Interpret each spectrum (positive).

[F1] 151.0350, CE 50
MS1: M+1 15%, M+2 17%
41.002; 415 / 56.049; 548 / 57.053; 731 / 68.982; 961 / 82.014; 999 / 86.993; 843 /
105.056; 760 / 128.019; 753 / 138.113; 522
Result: Reads as magnesium adduct ion (MgC5H7N2O2+). Observed at 17.2 min.

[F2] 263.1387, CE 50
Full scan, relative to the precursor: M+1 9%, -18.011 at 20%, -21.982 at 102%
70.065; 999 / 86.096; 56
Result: Likely formula C14H18N2O3 ([M+H]+, ion C14H19N2O3+). A better scan would help confirm this. Observed at 17.2 min.
Peak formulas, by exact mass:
  86.096 C5H12N+
  70.065 C4H8N+

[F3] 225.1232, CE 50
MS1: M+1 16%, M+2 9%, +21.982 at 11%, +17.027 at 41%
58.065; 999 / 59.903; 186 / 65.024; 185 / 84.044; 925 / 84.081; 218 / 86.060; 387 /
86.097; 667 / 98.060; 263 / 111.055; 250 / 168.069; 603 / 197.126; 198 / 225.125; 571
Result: Low-mass fragments fit 111.055 C5H7N2O+, 98.060 C5H8NO+, 86.097 C5H12N+, 86.060 C4H8NO+, 84.081 C5H10N+, 84.044 C4H6NO+, 58.065 C3H8N+. Commonly read as 86.097 (leucine or isoleucine immonium), 84.081 (lysine or pipecolate immonium), 84.044 (glutamate or glutamine fragment), though other structures fit. No formula scored well. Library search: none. Observed at 17.2 min.

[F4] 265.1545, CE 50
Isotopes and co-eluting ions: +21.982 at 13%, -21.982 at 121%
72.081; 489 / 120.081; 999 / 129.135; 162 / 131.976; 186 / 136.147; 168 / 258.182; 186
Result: Best ion formula, uncertain: C14H21N2O3+. Observed at 17.2 min.
Structure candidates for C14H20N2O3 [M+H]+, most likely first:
  14% Valylphenylalanine, CC(C)C(N)C(=O)NC(Cc1ccccc1)C(=O)O
  5% Phenylalanylvaline, CC(C)C(NC(=O)C(N)Cc1ccccc1)C(=O)O
  81% none of these
Peak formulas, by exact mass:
  120.081 C8H10N+
  72.081 C4H10N+

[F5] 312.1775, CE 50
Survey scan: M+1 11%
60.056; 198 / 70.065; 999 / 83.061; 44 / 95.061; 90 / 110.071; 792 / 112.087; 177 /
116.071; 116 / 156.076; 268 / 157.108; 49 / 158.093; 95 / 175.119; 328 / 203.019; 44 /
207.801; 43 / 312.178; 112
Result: Tentatively arginylhistidine, N=C(N)NCCCC(N)C(=O)NC(Cc1cnc[nH]1)C(=O)O or a related isomer (C12H21N7O3, [M+H]+). Observed at 17.2 min.
Structure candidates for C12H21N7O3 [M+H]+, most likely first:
  32% arginylhistidine, N=C(N)NCCCC(N)C(=O)NC(Cc1cnc[nH]1)C(=O)O
  5% histidylarginine, NC(N)=NCCCC(NC(=O)C(N)Cc1cnc[nH]1)C(=O)O
  63% none of these
Peak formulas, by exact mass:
  312.178 C12H22N7O3+ precursor
  175.119 C6H15N4O2+
  158.093 C6H12N3O2+
  157.108 C6H13N4O+
  156.076 C6H10N3O2+
  116.071 C5H10NO2+
  112.087 C5H10N3+
  110.071 C5H8N3+
  95.061 C5H7N2+
  83.061 C4H7N2+
  70.065 C4H8N+

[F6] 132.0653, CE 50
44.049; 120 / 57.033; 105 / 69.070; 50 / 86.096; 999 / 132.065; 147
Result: Ion formula C5H10NO3+; adduct and structure open. Some main peaks are unassigned, so the spectrum may be mixed. The spectrum may be mixed. Observed at 17.2 min.

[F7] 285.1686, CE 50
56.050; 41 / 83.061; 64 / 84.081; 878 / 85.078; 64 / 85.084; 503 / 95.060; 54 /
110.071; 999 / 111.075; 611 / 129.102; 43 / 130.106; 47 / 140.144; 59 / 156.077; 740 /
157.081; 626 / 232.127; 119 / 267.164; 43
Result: Low-mass fragments fit 156.077 C6H10N3O2+, 140.144 C9H18N+, 110.071 C5H8N3+, 95.060 C5H7N2+, 84.081 C5H10N+, 83.061 C4H7N2+. Commonly read as 110.071 (histidine immonium), 84.081 (lysine or pipecolate immonium), though other structures fit. No formula scored well. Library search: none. The spectrum may be mixed. Observed at 17.2 min.

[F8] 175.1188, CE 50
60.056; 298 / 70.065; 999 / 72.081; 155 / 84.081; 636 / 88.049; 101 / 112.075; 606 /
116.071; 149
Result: Likely Arginine, NC(N)=NCCCC(N)C(=O)O (C6H14N4O2, [M+H]+). Likely class: Carboxylic acids and derivatives. The spectrum may be mixed. Observed at 17.2 min.
Structure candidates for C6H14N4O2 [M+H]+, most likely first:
  79% Arginine, NC(N)=NCCCC(N)C(=O)O
  21% none of these
Peak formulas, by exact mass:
  116.071 C5H10NO2+ (piece *CCCC(N)C(=O)O)
  84.081 C5H10N+ (CH5N3O2 lost)
  72.081 C4H10N+
  70.065 C4H8N+

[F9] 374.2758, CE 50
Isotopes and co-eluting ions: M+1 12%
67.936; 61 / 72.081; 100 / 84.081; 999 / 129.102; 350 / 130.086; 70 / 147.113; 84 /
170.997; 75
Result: Tentatively lysylvalyllysine, CC(C)C(NC(=O)C(N)CCCCN)C(=O)NC(CCCCN)C(=O)O or a related isomer (C17H35N5O4, [M+H]+). Observed at 17.2 min.
Structure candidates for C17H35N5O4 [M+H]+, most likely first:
  51% lysylvalyllysine, CC(C)C(NC(=O)C(N)CCCCN)C(=O)NC(CCCCN)C(=O)O
  49% none of these
Peak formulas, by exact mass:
  147.113 C6H15N2O2+
  130.086 C6H12NO2+
  129.102 C6H13N2O+
  84.081 C5H10N+
  72.081 C4H10N+

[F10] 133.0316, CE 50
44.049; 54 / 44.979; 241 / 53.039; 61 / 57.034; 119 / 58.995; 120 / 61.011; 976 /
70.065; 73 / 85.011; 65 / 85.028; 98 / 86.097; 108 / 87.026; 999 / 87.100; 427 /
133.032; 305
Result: Mass differences fit CH2O2 to 87.026. Low-mass fragments fit 85.028 C4H5O2+, 57.034 C3H5O+, 53.039 C4H5+. No formula scored well. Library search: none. The spectrum may be mixed. Observed at 17.2 min.

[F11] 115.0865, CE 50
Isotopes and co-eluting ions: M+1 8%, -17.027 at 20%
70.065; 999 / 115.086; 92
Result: Ion formula C5H11N2O+; adduct and structure open. Likely class: Carboxylic acids and derivatives. Observed at 17.2 min.
Structure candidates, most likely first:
  30% Ornithine, NCCCC(N)C(=O)O as [M+H-H2O]+
  9% prolinamide, NC(=O)C1CCCN1 as [M+H]+
  4% 3-aminopiperidin-2-one, NC1CCCNC1=O as [M+H]+
  57% none of these
Peak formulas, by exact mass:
  115.086 C5H11N2O+ precursor
  70.065 C4H8N+ (CH3NO lost)

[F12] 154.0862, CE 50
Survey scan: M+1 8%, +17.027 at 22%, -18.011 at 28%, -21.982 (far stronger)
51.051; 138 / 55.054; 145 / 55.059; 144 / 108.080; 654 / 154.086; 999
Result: Likely formula C8H11NO2 ([M+H]+, ion C8H12NO2+). Observed at 17.2 min.
Peak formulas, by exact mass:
  154.086 C8H12NO2+ precursor
  108.080 C7H10N+ (CH2O2 lost)
  55.054 C4H7+ (C4H5NO2 lost)

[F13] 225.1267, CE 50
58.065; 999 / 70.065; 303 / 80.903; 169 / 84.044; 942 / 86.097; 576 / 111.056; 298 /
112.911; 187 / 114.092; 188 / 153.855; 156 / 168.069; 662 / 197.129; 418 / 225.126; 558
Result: Ion formula C8H21N2O3S+; adduct and structure open. Likely class: Organic sulfonic acids and derivatives. A better scan would help confirm this. The spectrum may be mixed. Observed at 17.2 min.
Structure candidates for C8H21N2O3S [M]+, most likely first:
  30% 3-aminopropyl-dimethyl-(3-sulfopropyl)azanium, C[N+](C)(CCCN)CCCS(=O)(=O)O
  70% none of these
Peak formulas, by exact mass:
  225.126 C8H21N2O3S+ precursor
  168.069 C5H14NO3S+ (C3H7N lost)
  114.092 C6H12NO+
  111.056 C5H7N2O+
  86.097 C5H12N+
  84.044 C4H6NO+
  70.065 C4H8N+
  58.065 C3H8N+

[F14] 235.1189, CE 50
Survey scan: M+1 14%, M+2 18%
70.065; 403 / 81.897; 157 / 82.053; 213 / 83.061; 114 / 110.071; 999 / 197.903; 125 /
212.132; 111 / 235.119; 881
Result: Likely Cyclo(his-pro), O=C1C(Cc2cnc[nH]2)N=C(O)C2CCCN12 (C11H14N4O2, [M+H]+). Observed at 17.2 min.
Structure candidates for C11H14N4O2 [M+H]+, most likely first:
  83% Cyclo(his-pro), O=C1C(Cc2cnc[nH]2)N=C(O)C2CCCN12
  17% none of these
Peak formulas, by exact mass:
  235.119 C11H15N4O2+ precursor
  110.071 C5H8N3+ histidine immonium
  83.061 C4H7N2+ (piece *Cc1cnc[nH]1)
  70.065 C4H8N+ pyrrolinium (proline/pyrrolidine immonium)

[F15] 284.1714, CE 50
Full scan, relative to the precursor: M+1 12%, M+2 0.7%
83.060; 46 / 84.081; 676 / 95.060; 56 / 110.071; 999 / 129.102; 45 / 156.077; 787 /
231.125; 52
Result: [M+H]+ of C12H21N5O3; probably lysylhistidine, NCCCCC(N)C(=O)NC(Cc1cnc[nH]1)C(=O)O or a near isomer. Likely class: Carboxylic acids and derivatives. Observed at 17.2 min.
Structure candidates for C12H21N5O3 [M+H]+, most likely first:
  72% lysylhistidine, NCCCCC(N)C(=O)NC(Cc1cnc[nH]1)C(=O)O
  28% none of these
Peak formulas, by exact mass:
  231.125 C12H15N4O+ (2 H2O + NH3 lost)
  156.077 C6H10N3O2+
  129.102 C6H13N2O+
  110.071 C5H8N3+
  95.060 C5H7N2+
  84.081 C5H10N+
  83.060 C4H7N2+

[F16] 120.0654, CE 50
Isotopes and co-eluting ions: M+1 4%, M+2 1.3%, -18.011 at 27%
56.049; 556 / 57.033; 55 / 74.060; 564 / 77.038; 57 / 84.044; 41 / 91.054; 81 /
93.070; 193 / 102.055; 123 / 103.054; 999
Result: Ion formula C4H10NO3+; adduct and structure open. Observed at 17.2 min.
Peak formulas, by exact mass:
  102.055 C4H8NO2+ (H2O lost)
  84.044 C4H6NO+ (2 H2O lost)
  74.060 C3H8NO+ (CH2O2 lost)
  57.033 C3H5O+ (CH5NO2 lost)
  56.049 C3H6N+ (CH2O2 + H2O lost)

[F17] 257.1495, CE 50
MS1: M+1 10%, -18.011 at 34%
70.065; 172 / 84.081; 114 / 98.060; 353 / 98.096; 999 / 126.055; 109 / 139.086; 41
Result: Likely formula C12H20N2O4 ([M+H]+, ion C12H21N2O4+). Observed at 17.2 min.
Structure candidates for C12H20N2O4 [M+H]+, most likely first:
  10% CCC(C)C(NC(=O)CN1CCCC1=O)C(=O)O
  6% CC(C)CC(NC(=O)C1CCCN1C=O)C(=O)O (in silico)
  5% CCC(C)C(NC(=O)C1CCCN1C=O)C(=O)O (in silico)
  3% CC(C)CC(NC(=O)CN1CCCC1=O)C(=O)O
  76% none of these
Peak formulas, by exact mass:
  139.086 C7H11N2O+
  126.055 C6H8NO2+
  98.096 C6H12N+
  98.060 C5H8NO+
  84.081 C5H10N+
  70.065 C4H8N+

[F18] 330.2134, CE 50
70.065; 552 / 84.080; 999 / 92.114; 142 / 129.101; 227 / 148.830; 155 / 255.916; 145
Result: Likely formula C14H27N5O4 ([M+H]+, ion C14H28N5O4+). Observed at 17.2 min.
Peak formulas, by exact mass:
  129.101 C6H13N2O+
  84.080 C5H10N+
  70.065 C4H8N+

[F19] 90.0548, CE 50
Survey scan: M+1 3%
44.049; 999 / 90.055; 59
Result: Tentatively Alanine, CC(N)C(=O)O (C3H7NO2, [M+H]+). Observed at 17.3 min.
Structure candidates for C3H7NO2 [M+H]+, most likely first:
  51% Alanine, CC(N)C(=O)O
  13% Sarcosine, CNCC(=O)O
  36% none of these
Peak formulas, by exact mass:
  90.055 C3H8NO2+ precursor
  44.049 C2H6N+ (CH2O2 lost)

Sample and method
Source: Escherichia coli
MS platform: Thermo Orbitrap Exploris 240
Time: 4 h
Strain: clinical isolate
Dose: 4x MIC
Material: culture supernatant
Data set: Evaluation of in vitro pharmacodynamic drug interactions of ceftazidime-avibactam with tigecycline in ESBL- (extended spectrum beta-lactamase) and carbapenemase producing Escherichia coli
